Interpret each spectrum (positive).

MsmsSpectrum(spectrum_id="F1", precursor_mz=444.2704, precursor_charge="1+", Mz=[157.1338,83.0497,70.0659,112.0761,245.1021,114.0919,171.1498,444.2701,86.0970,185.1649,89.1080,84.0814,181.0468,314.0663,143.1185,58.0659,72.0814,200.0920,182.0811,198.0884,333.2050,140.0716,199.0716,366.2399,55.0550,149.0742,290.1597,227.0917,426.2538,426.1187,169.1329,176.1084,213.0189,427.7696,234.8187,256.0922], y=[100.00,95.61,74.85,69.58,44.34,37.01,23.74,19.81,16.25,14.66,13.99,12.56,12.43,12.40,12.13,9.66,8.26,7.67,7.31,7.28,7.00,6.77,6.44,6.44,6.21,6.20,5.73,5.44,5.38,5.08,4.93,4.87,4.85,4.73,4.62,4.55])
Formula candidates: C21H38N3O7+, score 0.57. Top candidate: [M+H]+ of C21H37N3O7. Assuming C21H38N3O7+: fragment formulas: 366.2399 C19H32N3O4+, 245.1021 C11H17O6+, 227.0917 C11H15O5+, 200.0920 C9H14NO4+, 199.0716 C8H11N2O4+, 198.0884 C8H12N3O3+, 185.1649 C10H21N2O+, 182.0811 C9H12NO3+, 181.0468 C4H9N2O6+, 176.1084 C11H14NO+, 171.1498 C9H19N2O+, 157.1338 C8H17N2O+, 143.1185 C7H15N2O+, 140.0716 C7H10NO2+, 114.0919 C6H12NO+, 112.0761 C6H10NO+, 89.1080 C4H13N2+, 86.0970 C5H12N+, 84.0814 C5H10N+, 83.0497 C5H7O+, 72.0814 C4H10N+, 70.0659 C4H8N+, 58.0659 C3H8N+, 55.0550 C4H7+. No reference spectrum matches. tR 5.7 min.

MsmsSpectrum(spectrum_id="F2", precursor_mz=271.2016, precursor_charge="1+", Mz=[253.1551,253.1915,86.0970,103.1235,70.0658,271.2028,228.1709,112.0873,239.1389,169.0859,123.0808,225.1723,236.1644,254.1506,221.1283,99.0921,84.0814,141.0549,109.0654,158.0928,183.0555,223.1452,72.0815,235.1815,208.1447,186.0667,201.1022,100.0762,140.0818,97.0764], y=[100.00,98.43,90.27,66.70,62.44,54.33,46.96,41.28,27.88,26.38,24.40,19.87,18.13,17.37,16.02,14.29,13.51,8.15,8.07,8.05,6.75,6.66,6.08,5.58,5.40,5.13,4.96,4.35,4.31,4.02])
Ion formula probably C14H27N2O3+. Confidence 0.59. tR 5.8 min.
Peak formulas, by exact mass: 271.2028 = C14H27N2O3+ (precursor) | 253.1915 = C14H25N2O2+ | 235.1815 = C14H23N2O+ | 223.1452 = C12H19N2O2+ | 169.0859 = C9H13O3+ | 141.0549 = C7H9O3+ | 123.0808 = C8H11O+ | 109.0654 = C7H9O+ | 103.1235 = C5H15N2+ | 100.0762 = C5H10NO+ | 99.0921 = C5H11N2+ | 97.0764 = C5H9N2+ | 86.0970 = C5H12N+ | 84.0814 = C5H10N+ | 72.0815 = C4H10N+ | 70.0658 = C4H8N+

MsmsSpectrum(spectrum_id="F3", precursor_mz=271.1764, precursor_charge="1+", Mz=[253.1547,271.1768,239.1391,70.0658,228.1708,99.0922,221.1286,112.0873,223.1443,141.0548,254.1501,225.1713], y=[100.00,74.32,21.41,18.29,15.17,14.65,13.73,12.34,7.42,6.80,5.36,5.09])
Mass differences fit HNCO to 228.1708. Fragments with one fitting formula: 112.0873 C5H10N3+, 99.0922 C5H11N2+, 70.0658 C4H8N+. Commonly read as 70.0658 (proline immonium), though other structures fit. No confident formula. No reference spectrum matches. tR 5.8 min.

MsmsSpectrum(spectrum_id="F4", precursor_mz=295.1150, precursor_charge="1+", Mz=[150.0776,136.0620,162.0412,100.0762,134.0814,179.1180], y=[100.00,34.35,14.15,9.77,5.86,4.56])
C11H15N6O4+; most likely C11H14N6O4 as [M+H]+. No structure assigned. Confidence 0.81. tR 5.8 min.
Peak formulas, by exact mass: 162.0412 = C6H4N5O+ | 134.0814 = C5H12NO3+ | 100.0762 = C5H10NO+
Structure candidates for C11H14N6O4 [M+H]+, most likely first: NC(=O)Nc1ncnc2c1ncn2C1CC(O)C(CO)O1: 23% | other: 77%

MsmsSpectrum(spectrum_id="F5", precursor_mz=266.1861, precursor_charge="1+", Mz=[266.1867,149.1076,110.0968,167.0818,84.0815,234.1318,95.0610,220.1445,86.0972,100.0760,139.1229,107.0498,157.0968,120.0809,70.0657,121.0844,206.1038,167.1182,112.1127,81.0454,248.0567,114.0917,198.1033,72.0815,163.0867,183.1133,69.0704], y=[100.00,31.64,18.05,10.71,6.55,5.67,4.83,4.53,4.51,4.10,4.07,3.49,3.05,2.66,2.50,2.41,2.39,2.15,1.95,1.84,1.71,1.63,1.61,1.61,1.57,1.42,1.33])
Mass differences fit C2H6O to 220.1445. Fragments with one fitting formula: 167.1182 C9H15N2O+, 167.0818 C8H11N2O2+, 149.1076 C9H13N2+, 120.0809 C8H10N+, 114.0917 C6H12NO+, 112.1127 C7H14N+, 110.0968 C7H12N+, 107.0498 C7H7O+, 100.0760 C5H10NO+, 95.0610 C5H7N2+, 86.0972 C5H12N+, 84.0815 C5H10N+, 81.0454 C4H5N2+, 72.0815 C4H10N+, 70.0657 C4H8N+. Commonly read as 84.0815 (lysine or pipecolate immonium), though other structures fit. Formula candidates: C14H24N3O2+, score 0.50. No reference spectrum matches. tR 5.5 min.

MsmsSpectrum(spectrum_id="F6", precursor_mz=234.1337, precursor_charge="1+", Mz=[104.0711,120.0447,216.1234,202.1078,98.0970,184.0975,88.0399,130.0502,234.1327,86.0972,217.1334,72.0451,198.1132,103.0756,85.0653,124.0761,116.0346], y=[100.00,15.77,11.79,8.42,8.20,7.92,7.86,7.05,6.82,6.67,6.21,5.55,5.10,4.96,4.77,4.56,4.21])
[M+H]+ of C10H19NO5; best candidate, uncertain: Methyl pantothenate, COC(=O)CCNC(=O)C(O)C(C)(C)CO. Class: Carboxylic acids and derivatives. Confidence 0.63. tR 5.6 min.
Peak formulas, by exact mass: 234.1327 = C10H20NO5+ (precursor) | 216.1234 = C10H18NO4+ | 202.1078 = C9H16NO4+ | 198.1132 = C10H16NO3+ | 184.0975 = C9H14NO3+ | 130.0502 = C5H8NO3+ | 124.0761 = C7H10NO+ | 120.0447 = C7H6NO+ | 116.0346 = C4H6NO3+ | 104.0711 = C4H10NO2+ | 103.0756 = C5H11O2+ | 98.0970 = C6H12N+ | 88.0399 = C3H6NO2+ | 86.0972 = C5H12N+ | 85.0653 = C5H9O+ | 72.0451 = C3H6NO+
Structure candidates for C10H19NO5 [M+H]+, most likely first: Methyl pantothenate, COC(=O)CCNC(=O)C(O)C(C)(C)CO: 63% | other: 37%

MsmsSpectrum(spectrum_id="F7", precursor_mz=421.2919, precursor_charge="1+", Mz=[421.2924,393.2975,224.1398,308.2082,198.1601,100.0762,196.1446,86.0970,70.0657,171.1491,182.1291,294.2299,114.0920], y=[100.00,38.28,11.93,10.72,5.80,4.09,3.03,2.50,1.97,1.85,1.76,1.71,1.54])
Mass differences fit CO to 393.2975. Fragments with one fitting formula: 100.0762 C5H10NO+, 86.0970 C5H12N+, 70.0657 C4H8N+. No confident formula. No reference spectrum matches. tR 5.7 min.

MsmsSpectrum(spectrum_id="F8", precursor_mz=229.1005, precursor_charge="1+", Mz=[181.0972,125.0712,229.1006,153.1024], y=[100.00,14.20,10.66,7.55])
[M+H]+ of C10H16N2O2S; a weak lead is cyclo(methionylpropyl), CSCCC1NC(=O)C2CCCN2C1=O or something close to it. Confidence 0.60. tR 5.7 min.
Peak formulas, by exact mass: 229.1006 = C10H17N2O2S+ (precursor) | 181.0972 = C9H13N2O2+ | 153.1024 = C8H13N2O+ | 125.0712 = C6H9N2O+
Structure candidates for C10H16N2O2S [M+H]+, most likely first: cyclo(methionylpropyl), CSCCC1NC(=O)C2CCCN2C1=O: 60% | other: 40%

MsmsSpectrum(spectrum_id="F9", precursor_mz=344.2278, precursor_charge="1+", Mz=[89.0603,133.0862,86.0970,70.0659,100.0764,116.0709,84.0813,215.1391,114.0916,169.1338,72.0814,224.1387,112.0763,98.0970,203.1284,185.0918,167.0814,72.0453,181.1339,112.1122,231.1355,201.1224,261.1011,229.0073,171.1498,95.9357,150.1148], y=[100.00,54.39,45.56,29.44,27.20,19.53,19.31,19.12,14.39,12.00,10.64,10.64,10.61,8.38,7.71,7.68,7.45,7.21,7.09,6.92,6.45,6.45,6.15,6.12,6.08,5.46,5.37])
Ion formula probably C14H34NO8+. Confidence 0.89. tR 5.8 min.
Peak formulas, by exact mass: 133.0862 = C6H13O3+ | 89.0603 = C4H9O2+

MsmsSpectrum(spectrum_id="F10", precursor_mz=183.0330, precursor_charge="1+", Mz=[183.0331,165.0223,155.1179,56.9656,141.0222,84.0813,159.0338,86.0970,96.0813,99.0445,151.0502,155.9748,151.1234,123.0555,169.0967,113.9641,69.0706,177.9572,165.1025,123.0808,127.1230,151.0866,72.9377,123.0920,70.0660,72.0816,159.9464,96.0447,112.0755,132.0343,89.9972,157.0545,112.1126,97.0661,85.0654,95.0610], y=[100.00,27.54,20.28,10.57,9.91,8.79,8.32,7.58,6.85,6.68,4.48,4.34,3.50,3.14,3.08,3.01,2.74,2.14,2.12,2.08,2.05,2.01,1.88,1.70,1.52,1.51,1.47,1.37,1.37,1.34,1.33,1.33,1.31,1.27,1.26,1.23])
Mass differences fit H2O to 165.0223, C2H2O to 141.0222. Fragments with one fitting formula: 123.0555 C6H7N2O+. No confident formula. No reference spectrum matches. tR 5.6 min.

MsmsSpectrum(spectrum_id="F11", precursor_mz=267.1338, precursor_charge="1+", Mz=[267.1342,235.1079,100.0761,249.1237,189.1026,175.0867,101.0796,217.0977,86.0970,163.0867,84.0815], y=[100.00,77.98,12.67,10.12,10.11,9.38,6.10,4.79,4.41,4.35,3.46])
C13H19N2O4+; most likely C13H18N2O4 as [M+H]+. No structure assigned. Confidence 0.83. tR 5.7 min.
Peak formulas, by exact mass: 267.1342 = C13H19N2O4+ (precursor) | 249.1237 = C13H17N2O3+ | 235.1079 = C12H15N2O3+ | 217.0977 = C12H13N2O2+ | 189.1026 = C11H13N2O+ | 175.0867 = C10H11N2O+ | 163.0867 = C9H11N2O+ | 100.0761 = C5H10NO+ | 86.0970 = C5H12N+ | 84.0815 = C5H10N+

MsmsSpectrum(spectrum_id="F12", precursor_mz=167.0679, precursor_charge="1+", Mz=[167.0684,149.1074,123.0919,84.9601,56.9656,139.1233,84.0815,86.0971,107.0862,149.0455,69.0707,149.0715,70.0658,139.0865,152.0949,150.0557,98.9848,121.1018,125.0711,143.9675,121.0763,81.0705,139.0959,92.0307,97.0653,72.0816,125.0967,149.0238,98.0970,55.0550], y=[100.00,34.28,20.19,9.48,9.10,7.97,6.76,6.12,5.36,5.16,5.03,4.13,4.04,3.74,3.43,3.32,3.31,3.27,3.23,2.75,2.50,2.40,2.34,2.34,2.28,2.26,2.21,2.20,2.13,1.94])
Fragments with one fitting formula: 125.0711 C6H9N2O+, 121.0763 C7H9N2+, 97.0653 C6H9O+, 81.0705 C6H9+, 69.0707 C5H9+. No confident formula. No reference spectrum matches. tR 5.6 min.

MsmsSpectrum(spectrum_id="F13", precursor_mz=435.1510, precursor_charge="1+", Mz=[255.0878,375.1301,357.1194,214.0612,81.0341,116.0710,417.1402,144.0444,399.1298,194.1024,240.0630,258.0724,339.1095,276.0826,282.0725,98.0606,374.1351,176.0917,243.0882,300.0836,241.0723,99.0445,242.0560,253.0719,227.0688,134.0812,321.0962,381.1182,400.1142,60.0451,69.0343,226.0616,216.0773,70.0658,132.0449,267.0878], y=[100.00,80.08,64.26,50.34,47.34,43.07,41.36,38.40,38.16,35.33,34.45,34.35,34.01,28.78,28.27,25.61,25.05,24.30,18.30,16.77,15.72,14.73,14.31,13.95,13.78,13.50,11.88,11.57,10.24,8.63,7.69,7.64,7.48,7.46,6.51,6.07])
Ion formula probably C19H23N4O8+. Confidence 0.66. tR 5.7 min.
Peak formulas, by exact mass: 381.1182 = C16H19N3O8+• | 374.1351 = C18H20N3O6+ | 321.0962 = C14H15N3O6+• | 300.0836 = C11H14N3O7+ | 282.0725 = C11H12N3O6+ | 258.0724 = C9H12N3O6+ | 253.0719 = C12H13O6+ | 240.0630 = C9H10N3O5+ | 226.0616 = C12H8N3O2+ | 216.0773 = C11H10N3O2+ | 214.0612 = C11H8N3O2+ | 194.1024 = C7H16NO5+ | 176.0917 = C7H14NO4+ | 144.0444 = C9H6NO+ | 134.0812 = C5H12NO3+ | 132.0449 = C8H6NO+ | 116.0710 = C5H10NO2+ | 99.0445 = C5H7O2+ | 98.0606 = C5H8NO+ | 81.0341 = C5H5O+ | 70.0658 = C4H8N+ | 69.0343 = C4H5O+ | 60.0451 = C2H6NO+
Structure candidates for C19H22N4O8 [M+H]+, most likely first: CC(=O)OCC(O)C(O)C(O)Cn1c2nc(=O)[nH]c(=O)c-2nc2cc(CO)c(C)cc21 (in silico): 5% | CC(=O)OC(C(O)CO)C(O)Cn1c2nc(=O)[nH]c(=O)c-2nc2cc(C)c(CO)cc21 (in silico): 5% | other: 90%

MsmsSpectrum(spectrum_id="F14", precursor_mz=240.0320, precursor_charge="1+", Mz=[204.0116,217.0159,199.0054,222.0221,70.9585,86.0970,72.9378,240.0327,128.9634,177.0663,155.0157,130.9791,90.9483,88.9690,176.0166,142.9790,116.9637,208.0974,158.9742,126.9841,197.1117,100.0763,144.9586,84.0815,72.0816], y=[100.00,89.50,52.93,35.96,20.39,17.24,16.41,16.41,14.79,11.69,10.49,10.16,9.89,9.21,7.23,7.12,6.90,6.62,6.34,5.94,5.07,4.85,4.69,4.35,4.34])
Reads as iron adduct ion (FeC9H14NO3+). Confidence 0.94. tR 5.6 min.

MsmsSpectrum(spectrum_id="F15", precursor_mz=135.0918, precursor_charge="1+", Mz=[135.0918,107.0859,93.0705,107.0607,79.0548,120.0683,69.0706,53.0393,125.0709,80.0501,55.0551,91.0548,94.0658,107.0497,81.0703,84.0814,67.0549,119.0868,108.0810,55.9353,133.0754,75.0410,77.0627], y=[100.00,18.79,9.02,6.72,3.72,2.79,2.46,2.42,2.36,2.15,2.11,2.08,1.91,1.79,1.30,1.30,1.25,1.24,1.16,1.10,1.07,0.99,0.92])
The ion is C8H11N2+. Confidence 0.99. tR 5.6 min.
Peak formulas, by exact mass: 135.0918 = C8H11N2+ (precursor) | 120.0683 = C7H8N2+• | 108.0810 = C7H10N+ | 107.0607 = C6H7N2+ | 94.0658 = C6H8N+ | 93.0705 = C7H9+ | 91.0548 = C7H7+ | 81.0703 = C6H9+ | 80.0501 = C5H6N+ | 79.0548 = C6H7+ | 69.0706 = C5H9+ | 67.0549 = C5H7+ | 55.0551 = C4H7+ | 53.0393 = C4H5+

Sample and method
Source: Caenorhabditis elegans
Instrument: Q Exactive HF
Material: spent medium (exo-metabolome)
Genotype: glo-1 null mutant
Method: MS2 acquisition: top5
Project: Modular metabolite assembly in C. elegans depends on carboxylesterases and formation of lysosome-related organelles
